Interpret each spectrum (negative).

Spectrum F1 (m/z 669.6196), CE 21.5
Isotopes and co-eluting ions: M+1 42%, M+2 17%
strong (>30%): 669.6196 [C45H81O3- precursor]
medium (5-30%): 625.6290 [C44H81O- (CO2 lost)]
weak (<5%): 57.9123 94.8930 183.0385
ID: Ion formula probably C45H81O3-. (p = 0.71). Observed at 27.1 min.

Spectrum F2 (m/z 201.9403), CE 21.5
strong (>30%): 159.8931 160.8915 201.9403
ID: Reads as inorganic or metal-containing ion. (p = 0.80). Observed at 27.5 min.

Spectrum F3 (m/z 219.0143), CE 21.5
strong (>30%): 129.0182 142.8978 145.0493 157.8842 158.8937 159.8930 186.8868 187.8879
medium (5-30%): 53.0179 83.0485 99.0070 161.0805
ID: Reads as inorganic or metal-containing ion. (p = 0.80). Observed at 27.8 min.

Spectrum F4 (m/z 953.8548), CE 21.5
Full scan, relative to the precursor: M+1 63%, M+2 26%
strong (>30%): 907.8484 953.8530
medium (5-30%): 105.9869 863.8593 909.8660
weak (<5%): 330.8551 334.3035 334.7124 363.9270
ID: Losses from the precursor: CO2 to 909.8660, CH2O2 to 907.8484. Observed at 27.9 min.

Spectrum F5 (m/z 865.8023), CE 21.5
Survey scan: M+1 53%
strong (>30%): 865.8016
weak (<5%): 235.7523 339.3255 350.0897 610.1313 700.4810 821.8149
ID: Ion formula probably C58H105O4-. Observed at 28.2 min.

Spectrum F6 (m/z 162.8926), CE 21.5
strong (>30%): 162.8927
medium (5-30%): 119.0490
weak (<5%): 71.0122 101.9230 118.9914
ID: Reads as inorganic or metal-containing ion. A better scan would help confirm this. (p = 0.78) The spectrum may be mixed. Observed at 28.5 min.

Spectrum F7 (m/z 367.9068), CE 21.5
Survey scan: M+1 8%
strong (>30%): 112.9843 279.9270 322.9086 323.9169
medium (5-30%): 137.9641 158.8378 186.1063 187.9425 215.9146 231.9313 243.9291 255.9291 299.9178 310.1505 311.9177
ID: Reads as inorganic or metal-containing ion. (p = 0.80). Observed at 29.2 min.

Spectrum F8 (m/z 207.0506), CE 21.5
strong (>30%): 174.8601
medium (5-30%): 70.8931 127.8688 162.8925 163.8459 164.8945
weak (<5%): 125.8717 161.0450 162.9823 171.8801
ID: Reads as inorganic or metal-containing ion. (p = 0.80) The spectrum may be mixed. Observed at 31.2 min.

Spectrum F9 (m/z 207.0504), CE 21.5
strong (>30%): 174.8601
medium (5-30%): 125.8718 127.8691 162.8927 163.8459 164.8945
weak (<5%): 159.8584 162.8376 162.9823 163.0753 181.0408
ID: Reads as inorganic or metal-containing ion. (p = 0.80) The spectrum may be mixed. Observed at 33.7 min.

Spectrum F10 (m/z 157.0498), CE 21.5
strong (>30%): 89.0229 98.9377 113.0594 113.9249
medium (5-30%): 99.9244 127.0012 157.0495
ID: Reads as inorganic or metal-containing ion. A better scan would help confirm this. (p = 0.78) The spectrum may be mixed. Observed at 34.6 min.

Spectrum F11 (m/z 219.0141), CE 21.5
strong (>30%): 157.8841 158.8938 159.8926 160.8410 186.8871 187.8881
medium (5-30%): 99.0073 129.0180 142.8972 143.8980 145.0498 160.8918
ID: Reads as inorganic or metal-containing ion. (p = 0.80) The spectrum may be mixed. Observed at 34.7 min.

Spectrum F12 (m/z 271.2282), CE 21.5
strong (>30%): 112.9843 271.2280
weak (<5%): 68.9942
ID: Ion formula probably C16H31O3-. Much of the strong signal is not assigned to this ion. The spectrum may be mixed. Observed at 35.1 min.

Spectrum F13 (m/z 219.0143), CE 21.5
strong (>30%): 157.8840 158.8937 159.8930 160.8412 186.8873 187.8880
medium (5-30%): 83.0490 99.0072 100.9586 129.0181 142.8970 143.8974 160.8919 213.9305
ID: Reads as inorganic or metal-containing ion. (p = 0.80) The spectrum may be mixed. Observed at 36.6 min.

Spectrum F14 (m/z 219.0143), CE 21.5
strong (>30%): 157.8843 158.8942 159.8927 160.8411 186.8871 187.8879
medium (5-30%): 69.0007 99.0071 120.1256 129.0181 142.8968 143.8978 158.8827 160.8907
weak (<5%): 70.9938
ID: Reads as inorganic or metal-containing ion. (p = 0.80) The spectrum may be mixed. Observed at 37.6 min.

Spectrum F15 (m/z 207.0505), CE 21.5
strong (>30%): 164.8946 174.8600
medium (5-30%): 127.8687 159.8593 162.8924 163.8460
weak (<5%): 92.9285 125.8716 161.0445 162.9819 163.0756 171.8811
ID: Reads as inorganic or metal-containing ion. (p = 0.80) The spectrum may be mixed. Observed at 37.9 min.

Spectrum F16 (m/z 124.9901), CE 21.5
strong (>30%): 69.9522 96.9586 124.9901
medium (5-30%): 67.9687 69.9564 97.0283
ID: Reads as inorganic or metal-containing ion. (p = 0.65). Observed at 38.3 min.

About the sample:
Organism: Solanum lycopersicum
Instrument: Thermo Q Exactive Plus Orbitrap
Run details: treatment: hypoxia (48 h waterlogging); material: roots; strain: Moneymaker; method: C30 reversed phase, negative mode; extract: isopropanol/chloroform/methanol lipid extraction
Title: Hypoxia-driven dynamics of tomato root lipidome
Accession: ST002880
